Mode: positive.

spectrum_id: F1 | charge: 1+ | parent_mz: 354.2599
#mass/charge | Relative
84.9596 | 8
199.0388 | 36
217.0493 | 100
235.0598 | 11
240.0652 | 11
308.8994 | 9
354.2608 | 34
Ion formula probably C18H37NNaO4+. Another ion of the same compound would help confirm this. Much of the strong signal is not assigned to this ion. tR 380 s.

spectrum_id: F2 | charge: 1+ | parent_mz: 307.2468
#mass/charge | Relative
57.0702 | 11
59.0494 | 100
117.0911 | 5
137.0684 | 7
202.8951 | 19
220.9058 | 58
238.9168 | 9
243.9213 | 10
Ion formula probably C16H35O5+. This spectrum alone may not be enough to confirm it. tR 373 s.
Structure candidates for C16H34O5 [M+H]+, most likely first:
CCCCCCCCOCCOCCOCCOCCO 0.13
none of these 0.87
Assigned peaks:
57.0702: C4H9+
59.0494: C3H7O+
117.0911: C6H13O2+

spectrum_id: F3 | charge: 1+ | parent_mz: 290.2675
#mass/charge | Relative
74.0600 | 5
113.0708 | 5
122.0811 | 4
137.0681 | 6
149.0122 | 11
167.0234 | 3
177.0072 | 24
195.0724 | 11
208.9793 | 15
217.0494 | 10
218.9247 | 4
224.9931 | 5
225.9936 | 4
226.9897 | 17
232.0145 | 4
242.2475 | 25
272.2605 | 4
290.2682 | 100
Ion formula probably C16H36NO3+. tR 370 s.

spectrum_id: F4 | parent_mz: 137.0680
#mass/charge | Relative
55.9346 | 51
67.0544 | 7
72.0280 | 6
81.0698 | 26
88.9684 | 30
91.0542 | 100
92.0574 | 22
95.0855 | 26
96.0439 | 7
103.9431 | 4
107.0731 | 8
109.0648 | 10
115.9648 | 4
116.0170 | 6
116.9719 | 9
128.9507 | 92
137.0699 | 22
Ion formula C5H10N2NaO+; adduct and structure open. Another ion of the same compound would help confirm this. tR 395 s.

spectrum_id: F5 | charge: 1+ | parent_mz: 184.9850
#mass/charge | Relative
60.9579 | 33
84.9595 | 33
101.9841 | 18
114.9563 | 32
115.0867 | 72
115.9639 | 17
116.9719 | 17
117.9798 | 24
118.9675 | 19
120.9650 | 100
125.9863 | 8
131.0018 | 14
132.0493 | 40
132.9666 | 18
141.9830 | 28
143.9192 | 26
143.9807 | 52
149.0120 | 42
Likely inorganic or metal-containing ion. tR 348 s.

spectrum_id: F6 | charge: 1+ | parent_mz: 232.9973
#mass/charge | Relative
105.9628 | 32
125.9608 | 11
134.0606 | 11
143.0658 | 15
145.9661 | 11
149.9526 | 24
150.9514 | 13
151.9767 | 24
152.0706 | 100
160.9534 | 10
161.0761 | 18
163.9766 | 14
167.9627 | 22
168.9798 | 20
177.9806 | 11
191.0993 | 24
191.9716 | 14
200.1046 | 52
Likely inorganic or metal-containing ion. tR 399 s.

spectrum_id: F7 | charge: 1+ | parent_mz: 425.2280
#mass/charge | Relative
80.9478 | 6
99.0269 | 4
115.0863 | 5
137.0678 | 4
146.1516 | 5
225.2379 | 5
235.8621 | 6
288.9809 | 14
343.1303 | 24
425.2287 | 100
Ion formula probably C24H34NaO5+. This scan alone may not settle the call. tR 379 s.

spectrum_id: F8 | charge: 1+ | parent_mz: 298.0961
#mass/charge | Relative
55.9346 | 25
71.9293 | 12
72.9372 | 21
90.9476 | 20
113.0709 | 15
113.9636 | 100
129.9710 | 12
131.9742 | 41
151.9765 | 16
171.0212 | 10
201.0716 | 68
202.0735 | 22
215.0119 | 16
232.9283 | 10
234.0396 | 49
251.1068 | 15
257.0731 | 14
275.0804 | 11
Likely metal adduct ion. tR 345 s.

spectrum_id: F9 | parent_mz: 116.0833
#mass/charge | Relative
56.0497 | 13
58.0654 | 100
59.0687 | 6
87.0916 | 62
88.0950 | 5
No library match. Formula: undetermined. Fragments with one fitting formula: 58.0654 C3H8N+, 56.0497 C3H6N+. tR 352 s.

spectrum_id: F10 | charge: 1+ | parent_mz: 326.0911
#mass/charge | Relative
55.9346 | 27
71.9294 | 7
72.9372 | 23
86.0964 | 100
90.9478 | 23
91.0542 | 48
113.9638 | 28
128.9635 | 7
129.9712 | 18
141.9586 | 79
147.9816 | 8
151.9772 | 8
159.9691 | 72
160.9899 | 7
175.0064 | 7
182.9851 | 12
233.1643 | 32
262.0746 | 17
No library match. Formula: undetermined. Fragments with one fitting formula: 91.0542 C7H7+, 86.0964 C5H12N+. Possible markers: 91.0542 (benzyl or tropylium), 86.0964 (leucine or isoleucine immonium). tR 345 s.

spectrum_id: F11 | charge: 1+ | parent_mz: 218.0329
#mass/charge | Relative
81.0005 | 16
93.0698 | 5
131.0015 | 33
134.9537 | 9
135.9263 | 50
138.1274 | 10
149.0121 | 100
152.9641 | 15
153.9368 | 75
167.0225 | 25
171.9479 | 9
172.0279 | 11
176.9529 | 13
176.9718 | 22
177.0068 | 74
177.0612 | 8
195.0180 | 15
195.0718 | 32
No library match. Formula: undetermined. Neutral losses: CH2O2 to 172.0279. tR 370 s.

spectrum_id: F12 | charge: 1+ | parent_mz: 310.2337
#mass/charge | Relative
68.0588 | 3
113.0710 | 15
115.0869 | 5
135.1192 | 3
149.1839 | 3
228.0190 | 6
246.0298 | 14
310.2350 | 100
Ion formula C16H33NNaO3+; adduct and structure open. Another ion of the same compound would help confirm this. tR 378 s.

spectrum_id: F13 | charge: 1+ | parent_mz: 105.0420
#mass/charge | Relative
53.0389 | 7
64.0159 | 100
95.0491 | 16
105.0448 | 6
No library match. Formula: undetermined. Fragments with one fitting formula: 53.0389 C4H5+. tR 412 s.

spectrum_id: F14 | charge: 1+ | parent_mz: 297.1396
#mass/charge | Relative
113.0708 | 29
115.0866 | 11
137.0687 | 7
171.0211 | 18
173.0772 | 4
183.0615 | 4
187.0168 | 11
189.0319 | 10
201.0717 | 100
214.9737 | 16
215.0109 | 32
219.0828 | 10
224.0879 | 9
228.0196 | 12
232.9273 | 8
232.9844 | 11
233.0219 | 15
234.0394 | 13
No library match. Formula: undetermined. Fragments with one fitting formula: 115.0866 C5H11N2O+, 113.0708 C5H9N2O+. tR 350 s.

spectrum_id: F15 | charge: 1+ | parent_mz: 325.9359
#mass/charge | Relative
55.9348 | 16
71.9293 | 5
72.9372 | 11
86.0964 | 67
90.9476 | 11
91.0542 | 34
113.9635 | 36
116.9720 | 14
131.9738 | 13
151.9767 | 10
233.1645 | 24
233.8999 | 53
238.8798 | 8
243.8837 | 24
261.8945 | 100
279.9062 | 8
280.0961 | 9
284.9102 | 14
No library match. Formula: undetermined. Fragments with one fitting formula: 91.0542 C7H7+, 86.0964 C5H12N+. Possible markers: 91.0542 (benzyl or tropylium), 86.0964 (leucine or isoleucine immonium). tR 401 s.

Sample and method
Organism listed for the study: Mammalia
Acquired on: Q Exactive
Preparation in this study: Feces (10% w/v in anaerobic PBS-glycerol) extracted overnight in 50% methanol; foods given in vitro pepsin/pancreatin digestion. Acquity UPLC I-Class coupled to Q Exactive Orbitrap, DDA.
Method: LC-MS/MS, Q Exactive, DDA
Data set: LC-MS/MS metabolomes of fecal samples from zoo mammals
